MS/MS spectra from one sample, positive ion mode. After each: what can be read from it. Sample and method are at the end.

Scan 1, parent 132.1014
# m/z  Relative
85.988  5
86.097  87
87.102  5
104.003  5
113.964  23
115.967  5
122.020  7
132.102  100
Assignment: [M+H]+ of C6H13NO2; a weak lead is Leucine, CC(C)CC(N)C(=O)O or something close to it. Class: Carboxylic acids and derivatives. It comes off at 2.9 min.
Peak formulas, by exact mass: 86.097 = C5H12N+; 132.102 = precursor
Chance of each structure for C6H13NO2 [M+H]+: Leucine, CC(C)CC(N)C(=O)O 0.59; Isoleucine, CCC(C)C(N)C(=O)O 0.06; none of these 0.35

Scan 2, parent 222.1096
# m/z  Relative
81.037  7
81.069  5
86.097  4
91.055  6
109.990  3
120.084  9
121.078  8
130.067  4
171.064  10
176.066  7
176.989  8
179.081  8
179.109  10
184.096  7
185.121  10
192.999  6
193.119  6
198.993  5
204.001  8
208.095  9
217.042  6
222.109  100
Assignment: Ion formula C10H17NNaO3+; adduct and structure open. This ion alone may not settle the call. It comes off at 2.9 min.

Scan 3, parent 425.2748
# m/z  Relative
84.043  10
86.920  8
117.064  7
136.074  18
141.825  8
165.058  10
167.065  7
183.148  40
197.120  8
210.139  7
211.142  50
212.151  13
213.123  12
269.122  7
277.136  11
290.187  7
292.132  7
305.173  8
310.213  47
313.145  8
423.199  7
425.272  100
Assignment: Best ion formula, uncertain: C21H37N4O5+. A better scan would help confirm this. It comes off at 2.9 min.
Peak formulas, by exact mass: 117.064 = C4H9N2O2+; 136.074 = C8H10NO+; 167.065 = C4H11N2O5+; 183.148 = C10H19N2O+; 211.142 = C11H19N2O2+; 213.123 = C10H17N2O3+; 269.122 = C11H17N4O4+; 290.187 = C16H24N3O2+; 305.173 = C18H25O4+; 310.213 = C16H28N3O3+; 425.272 = precursor

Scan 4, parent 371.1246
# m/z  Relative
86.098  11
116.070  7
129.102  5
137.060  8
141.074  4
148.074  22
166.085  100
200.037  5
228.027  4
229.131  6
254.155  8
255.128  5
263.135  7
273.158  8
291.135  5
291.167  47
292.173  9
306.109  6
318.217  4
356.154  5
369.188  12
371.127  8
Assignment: Losses from the precursor: SO3 to 291.167. By mass alone: 116.070 C5H10NO2+. No confident formula. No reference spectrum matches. It comes off at 2.9 min.

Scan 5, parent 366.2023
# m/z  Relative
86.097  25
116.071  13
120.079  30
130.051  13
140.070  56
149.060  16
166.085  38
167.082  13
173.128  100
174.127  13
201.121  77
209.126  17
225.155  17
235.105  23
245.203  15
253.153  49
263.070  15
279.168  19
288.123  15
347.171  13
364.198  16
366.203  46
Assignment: Best ion formula, uncertain: C18H28N3O5+. It comes off at 2.9 min.
Peak formulas, by exact mass: 86.097 = C5H12N+; 116.071 = C5H10NO2+; 120.079 = C8H10N+; 140.070 = C7H10NO2+; 149.060 = C9H9O2+; 166.085 = C9H12NO2+; 167.082 = C8H11N2O2+; 173.128 = C8H17N2O2+; 174.127 = C12H16N+; 201.121 = C9H17N2O3+; 209.126 = C11H17N2O2+; 235.105 = C12H15N2O3+; 253.153 = C13H21N2O3+; 279.168 = C15H23N2O3+; 288.123 = C16H18NO4+; 366.203 = precursor
Chance of each structure for C18H27N3O5 [M+H]+: Ser-Leu-Phe, CC(C)CC(NC(=O)C(N)CO)C(=O)NC(Cc1ccccc1)C(=O)O 0.15; Ser-Ile-Phe, CCC(C)C(NC(=O)C(N)CO)C(=O)NC(Cc1ccccc1)C(=O)O 0.11; Leu-Ser-Phe, CC(C)CC(N)C(=O)NC(CO)C(=O)NC(Cc1ccccc1)C(=O)O 0.08; Thr-Val-Phe, CC(C)C(NC(=O)C(N)C(C)O)C(=O)NC(Cc1ccccc1)C(=O)O 0.04; CC(C)CC(NC(=O)C(O)CN)C(=O)NC(Cc1ccccc1)C(=O)O 0.04; none of these 0.58

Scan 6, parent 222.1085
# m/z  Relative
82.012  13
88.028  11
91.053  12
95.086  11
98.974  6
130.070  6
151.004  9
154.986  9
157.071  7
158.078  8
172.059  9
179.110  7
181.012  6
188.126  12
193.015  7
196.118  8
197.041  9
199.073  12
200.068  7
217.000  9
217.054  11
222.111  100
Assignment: Best ion formula, uncertain: C10H17NNaO3+. This ion alone may not settle the call. It comes off at 2.9 min.

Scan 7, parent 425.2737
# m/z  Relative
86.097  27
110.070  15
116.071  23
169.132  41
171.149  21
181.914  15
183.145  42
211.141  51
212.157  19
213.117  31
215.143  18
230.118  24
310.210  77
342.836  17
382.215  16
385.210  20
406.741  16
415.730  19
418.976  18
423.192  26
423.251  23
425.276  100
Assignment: Best ion formula, uncertain: C21H37N4O5+. A better scan would help confirm this. It comes off at 2.9 min.
Peak formulas, by exact mass: 86.097 = C5H12N+; 110.070 = C5H8N3+; 116.071 = C5H10NO2+; 169.132 = C9H17N2O+; 171.149 = C9H19N2O+; 213.117 = C5H17N4O5+; 215.143 = C15H19O+; 230.118 = C14H16NO2+; 310.210 = C16H28N3O3+; 425.276 = precursor

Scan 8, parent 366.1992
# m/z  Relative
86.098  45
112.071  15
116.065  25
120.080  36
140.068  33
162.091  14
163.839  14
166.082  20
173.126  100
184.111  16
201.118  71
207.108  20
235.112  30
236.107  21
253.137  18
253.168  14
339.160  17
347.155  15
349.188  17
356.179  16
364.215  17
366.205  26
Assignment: Likely formula C18H27N3O5 ([M+H]+, ion C18H28N3O5+). A better scan would help confirm this. It comes off at 2.9 min.
Peak formulas, by exact mass: 86.098 = C5H12N+; 120.080 = C8H10N+; 140.068 = C7H10NO2+; 162.091 = C10H12NO+; 166.082 = C4H12N3O4+; 173.126 = C8H17N2O2+; 184.111 = C13H14N+; 235.112 = C17H15O+; 236.107 = C16H14NO+; 253.168 = C17H21N2+; 366.205 = precursor
Chance of each structure for C18H27N3O5 [M+H]+: Ser-Leu-Phe, CC(C)CC(NC(=O)C(N)CO)C(=O)NC(Cc1ccccc1)C(=O)O 0.17; Ser-Ile-Phe, CCC(C)C(NC(=O)C(N)CO)C(=O)NC(Cc1ccccc1)C(=O)O 0.11; Leu-Ser-Phe, CC(C)CC(N)C(=O)NC(CO)C(=O)NC(Cc1ccccc1)C(=O)O 0.08; CC(C)CC(NC(=O)C(O)CN)C(=O)NC(Cc1ccccc1)C(=O)O 0.04; none of these 0.60

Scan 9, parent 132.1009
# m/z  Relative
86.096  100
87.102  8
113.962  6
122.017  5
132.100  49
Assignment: Likely formula C6H13NO2 ([M+H]+, ion C6H14NO2+). Class: Carboxylic acids and derivatives. It comes off at 2.9 min.
Peak formulas, by exact mass: 86.096 = C5H12N+; 132.100 = precursor
Chance of each structure for C6H13NO2 [M+H]+: Isoleucine, CCC(C)C(N)C(=O)O 0.16; Leucine, CC(C)CC(N)C(=O)O 0.05; none of these 0.79

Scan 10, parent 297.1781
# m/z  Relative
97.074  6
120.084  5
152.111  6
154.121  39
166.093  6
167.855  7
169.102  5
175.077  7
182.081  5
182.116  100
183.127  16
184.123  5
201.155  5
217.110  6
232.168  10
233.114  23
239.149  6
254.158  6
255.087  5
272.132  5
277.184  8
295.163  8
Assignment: Best ion formula, uncertain: C15H25N2O4+. A better scan would help confirm this. It comes off at 2.9 min.
Peak formulas, by exact mass: 97.074 = C5H9N2+; 154.121 = C9H16NO+; 169.102 = C13H13+; 182.081 = C9H12NO3+; 182.116 = C10H16NO2+; 233.114 = C14H17O3+

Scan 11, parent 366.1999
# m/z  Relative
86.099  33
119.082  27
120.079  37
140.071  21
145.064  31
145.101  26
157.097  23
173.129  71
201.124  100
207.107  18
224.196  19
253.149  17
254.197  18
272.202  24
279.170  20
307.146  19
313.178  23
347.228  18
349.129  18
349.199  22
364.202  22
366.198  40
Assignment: Likely formula C18H27N3O5 ([M+H]+, ion C18H28N3O5+). A better scan would help confirm this. It comes off at 2.9 min.
Peak formulas, by exact mass: 119.082 = C4H11N2O2+; 120.079 = C8H10N+; 140.071 = C7H10NO2+; 145.064 = C10H9O+; 145.101 = C11H13+; 157.097 = C7H13N2O2+; 173.129 = C8H17N2O2+; 201.124 = C9H17N2O3+; 279.170 = C15H23N2O3+; 366.198 = precursor
Chance of each structure for C18H27N3O5 [M+H]+: Ser-Leu-Phe, CC(C)CC(NC(=O)C(N)CO)C(=O)NC(Cc1ccccc1)C(=O)O 0.16; Leu-Ser-Phe, CC(C)CC(N)C(=O)NC(CO)C(=O)NC(Cc1ccccc1)C(=O)O 0.15; Ser-Ile-Phe, CCC(C)C(NC(=O)C(N)CO)C(=O)NC(Cc1ccccc1)C(=O)O 0.04; CC(C)CC(NC(=O)C(O)CN)C(=O)NC(Cc1ccccc1)C(=O)O 0.04; Ser-Phe-Leu, CC(C)CC(NC(=O)C(Cc1ccccc1)NC(=O)C(N)CO)C(=O)O 0.03; none of these 0.58

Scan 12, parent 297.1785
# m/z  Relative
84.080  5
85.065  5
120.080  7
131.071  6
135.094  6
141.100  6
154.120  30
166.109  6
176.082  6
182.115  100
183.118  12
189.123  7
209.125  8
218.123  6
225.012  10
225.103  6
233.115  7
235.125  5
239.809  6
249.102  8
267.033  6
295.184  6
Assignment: Likely formula C15H24N2O4 ([M+H]+, ion C15H25N2O4+). A better scan would help confirm this. It comes off at 3.0 min.
Peak formulas, by exact mass: 84.080 = C5H10N+; 85.065 = C5H9O+; 120.080 = C8H10N+; 131.071 = C6H11O3+; 141.100 = C7H13N2O+; 182.115 = C10H16NO2+; 189.123 = C8H17N2O3+; 209.125 = C11H17N2O2+; 233.115 = C14H17O3+

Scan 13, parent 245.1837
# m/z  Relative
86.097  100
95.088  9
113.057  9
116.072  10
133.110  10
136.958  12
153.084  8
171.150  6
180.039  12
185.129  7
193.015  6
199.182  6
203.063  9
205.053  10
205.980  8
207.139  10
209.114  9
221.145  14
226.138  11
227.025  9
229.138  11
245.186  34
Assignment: Likely formula C12H24N2O3 ([M+H]+, ion C12H25N2O3+). Class: Carboxylic acids and derivatives. A better scan would help confirm this. It comes off at 3.0 min.
Peak formulas, by exact mass: 86.097 = C5H12N+; 116.072 = C5H10NO2+; 171.150 = C9H19N2O+; 185.129 = C9H17N2O2+; 199.182 = C11H23N2O+; 245.186 = precursor
Chance of each structure for C12H24N2O3 [M+H]+: Leucylleucine, CC(C)CC(N)C(=O)NC(CC(C)C)C(=O)O 0.17; H-Leu-Ile-OH, CCC(C)C(NC(=O)C(N)CC(C)C)C(=O)O 0.11; H-Ile-Leu-OH, CCC(C)C(N)C(=O)NC(CC(C)C)C(=O)O 0.04; none of these 0.68

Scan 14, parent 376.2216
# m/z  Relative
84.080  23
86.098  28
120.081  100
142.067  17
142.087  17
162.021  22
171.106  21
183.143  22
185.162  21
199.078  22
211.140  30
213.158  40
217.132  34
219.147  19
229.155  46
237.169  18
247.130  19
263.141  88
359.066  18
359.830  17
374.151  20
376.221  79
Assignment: Likely formula C20H29N3O4 ([M+H]+, ion C20H30N3O4+). A better scan would help confirm this. It comes off at 3.0 min.
Peak formulas, by exact mass: 84.080 = C5H10N+; 120.081 = C8H10N+; 142.087 = C7H12NO2+; 185.162 = C10H21N2O+; 213.158 = C11H21N2O2+; 217.132 = C13H17N2O+; 219.147 = C13H19N2O+; 247.130 = C15H19O3+; 263.141 = C19H19O+
Chance of each structure for C20H29N3O4 [M+H]+: Leu-Pro-Phe, CC(C)CC(N)C(=O)N1CCCC1C(=O)NC(Cc1ccccc1)C(=O)O 0.11; Phe-Pro-Ile, CCC(C)C(NC(=O)C1CCCN1C(=O)C(N)Cc1ccccc1)C(=O)O 0.10; Ile-Pro-Phe, CCC(C)C(N)C(=O)N1CCCC1C(=O)NC(Cc1ccccc1)C(=O)O 0.07; Ile-Phe-Pro, CCC(C)C(N)C(=O)NC(Cc1ccccc1)C(=O)N1CCCC1C(=O)O 0.04; CC(C)CC(N)C(=O)N1CCC(C(=O)NC(C(=O)O)c2ccccc2)CC1 0.04; none of these 0.64

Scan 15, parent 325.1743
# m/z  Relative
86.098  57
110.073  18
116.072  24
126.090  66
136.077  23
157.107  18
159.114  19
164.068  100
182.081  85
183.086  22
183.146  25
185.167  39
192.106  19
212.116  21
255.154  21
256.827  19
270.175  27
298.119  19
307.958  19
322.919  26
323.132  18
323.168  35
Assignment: Best ion formula, uncertain: C16H25N2O5+. This ion alone may not settle the call. It comes off at 3.0 min.

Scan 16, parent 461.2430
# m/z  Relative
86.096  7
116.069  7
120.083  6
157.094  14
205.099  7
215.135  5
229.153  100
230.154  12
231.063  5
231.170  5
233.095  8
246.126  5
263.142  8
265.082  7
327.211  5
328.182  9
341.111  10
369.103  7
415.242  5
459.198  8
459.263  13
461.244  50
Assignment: Likely formula C20H36N4O6S ([M+H]+, ion C20H37N4O6S+). Class: Carboxylic acids and derivatives. A better scan would help confirm this. It comes off at 3.0 min.
Peak formulas, by exact mass: 86.096 = C5H12N+; 120.083 = C5H14NS+; 229.153 = C11H21N2O3+; 231.170 = C11H23N2O3+; 265.082 = C9H17N2O5S+; 461.244 = precursor
Chance of each structure for C20H36N4O6S [M+H]+: CCC(C)C(NC(=O)C1CCCN1C(=O)C(CCSC)NC(=O)C(N)C(C)O)C(=O)O (in silico) 0.11; CSCCC(NC(=O)C(N)C(C)O)C(=O)N1CCCC1C(=O)NC(CC(C)C)C(=O)O (in silico) 0.05; none of these 0.84

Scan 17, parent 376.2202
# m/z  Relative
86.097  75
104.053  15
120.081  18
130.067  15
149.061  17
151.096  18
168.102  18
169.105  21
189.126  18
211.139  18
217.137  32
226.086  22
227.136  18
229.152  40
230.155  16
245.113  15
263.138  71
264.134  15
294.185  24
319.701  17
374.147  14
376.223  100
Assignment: Likely formula C20H29N3O4 ([M+H]+, ion C20H30N3O4+). A better scan would help confirm this. It comes off at 3.0 min.
Peak formulas, by exact mass: 86.097 = C5H12N+; 120.081 = C8H10N+; 151.096 = C6H15O4+; 168.102 = C9H14NO2+; 189.126 = C13H17O+; 227.136 = C11H19N2O3+; 229.152 = C11H21N2O3+; 263.138 = C14H19N2O3+; 376.223 = precursor
Chance of each structure for C20H29N3O4 [M+H]+: Leu-Pro-Phe, CC(C)CC(N)C(=O)N1CCCC1C(=O)NC(Cc1ccccc1)C(=O)O 0.11; Phe-Pro-Ile, CCC(C)C(NC(=O)C1CCCN1C(=O)C(N)Cc1ccccc1)C(=O)O 0.10; Ile-Pro-Phe, CCC(C)C(N)C(=O)N1CCCC1C(=O)NC(Cc1ccccc1)C(=O)O 0.07; Ile-Phe-Pro, CCC(C)C(N)C(=O)NC(Cc1ccccc1)C(=O)N1CCCC1C(=O)O 0.04; CC(C)CC(N)C(=O)N1CCC(C(=O)NC(C(=O)O)c2ccccc2)CC1 0.04; none of these 0.64

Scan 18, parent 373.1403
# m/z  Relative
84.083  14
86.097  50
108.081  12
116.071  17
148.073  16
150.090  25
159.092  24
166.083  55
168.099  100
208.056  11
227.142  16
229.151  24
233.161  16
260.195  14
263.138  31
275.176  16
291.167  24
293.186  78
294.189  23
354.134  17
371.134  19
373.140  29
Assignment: By mass alone: 116.071 C5H10NO2+, 108.081 C7H10N+, 86.097 C5H12N+. Commonly read as 86.097 (leucine or isoleucine immonium), though other structures fit. No confident formula. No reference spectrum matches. It comes off at 3.0 min.

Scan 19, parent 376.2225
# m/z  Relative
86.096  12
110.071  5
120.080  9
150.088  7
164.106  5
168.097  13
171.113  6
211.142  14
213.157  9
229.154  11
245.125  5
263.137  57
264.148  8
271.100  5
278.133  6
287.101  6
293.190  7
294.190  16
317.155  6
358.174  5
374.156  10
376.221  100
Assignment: Likely formula C20H29N3O4 ([M+H]+, ion C20H30N3O4+). A better scan would help confirm this. It comes off at 3.0 min.
Peak formulas, by exact mass: 86.096 = C5H12N+; 110.071 = C5H8N3+; 120.080 = C8H10N+; 164.106 = C10H14NO+; 168.097 = C4H14N3O4+; 171.113 = C8H15N2O2+; 211.142 = C11H19N2O2+; 213.157 = C11H21N2O2+; 229.154 = C11H21N2O3+; 245.125 = C14H17N2O2+; 263.137 = C14H19N2O3+; 264.148 = C17H18N3+; 376.221 = precursor
Chance of each structure for C20H29N3O4 [M+H]+: Leu-Pro-Phe, CC(C)CC(N)C(=O)N1CCCC1C(=O)NC(Cc1ccccc1)C(=O)O 0.11; Phe-Pro-Ile, CCC(C)C(NC(=O)C1CCCN1C(=O)C(N)Cc1ccccc1)C(=O)O 0.10; Ile-Pro-Phe, CCC(C)C(N)C(=O)N1CCCC1C(=O)NC(Cc1ccccc1)C(=O)O 0.07; Ile-Phe-Pro, CCC(C)C(N)C(=O)NC(Cc1ccccc1)C(=O)N1CCCC1C(=O)O 0.04; CC(C)CC(N)C(=O)N1CCC(C(=O)NC(C(=O)O)c2ccccc2)CC1 0.04; none of these 0.64

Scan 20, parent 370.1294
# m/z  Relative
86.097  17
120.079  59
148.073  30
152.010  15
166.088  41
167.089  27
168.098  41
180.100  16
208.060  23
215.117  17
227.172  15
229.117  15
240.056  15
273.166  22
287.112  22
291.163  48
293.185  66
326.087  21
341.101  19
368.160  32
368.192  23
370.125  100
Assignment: By mass alone: 86.097 C5H12N+. Commonly read as 86.097 (leucine or isoleucine immonium), though other structures fit. No confident formula. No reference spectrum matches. It comes off at 3.0 min.

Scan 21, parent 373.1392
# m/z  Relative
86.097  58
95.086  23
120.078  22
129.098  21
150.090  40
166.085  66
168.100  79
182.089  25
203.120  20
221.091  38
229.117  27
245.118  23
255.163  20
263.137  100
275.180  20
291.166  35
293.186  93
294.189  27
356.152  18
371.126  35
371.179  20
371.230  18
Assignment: By mass alone: 95.086 C7H11+, 86.097 C5H12N+. Commonly read as 86.097 (leucine or isoleucine immonium), though other structures fit. No confident formula. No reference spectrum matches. It comes off at 3.0 min.

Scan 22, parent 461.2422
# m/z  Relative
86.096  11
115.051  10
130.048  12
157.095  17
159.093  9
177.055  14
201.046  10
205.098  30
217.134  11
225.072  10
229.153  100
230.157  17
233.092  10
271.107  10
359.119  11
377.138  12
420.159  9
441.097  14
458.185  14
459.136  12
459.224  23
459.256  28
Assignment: Likely formula C20H36N4O6S ([M+H]+, ion C20H37N4O6S+). Class: Carboxylic acids and derivatives. A better scan would help confirm this. It comes off at 3.0 min.
Peak formulas, by exact mass: 86.096 = C5H12N+; 157.095 = C7H13N2O2+; 159.093 = C7H15N2S+; 225.072 = C15H13S+; 229.153 = C11H21N2O3+

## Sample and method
Organism: Mus musculus
Mass spectrometer: maXis
Antibiotics: none
Method: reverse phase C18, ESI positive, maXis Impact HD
Material: feces
Strain: FVB
Treatment: high-fat diet
Time: 5 months
Extract: ethanol-water (9:1)
Health: FVB, NASH driven HCC
Study: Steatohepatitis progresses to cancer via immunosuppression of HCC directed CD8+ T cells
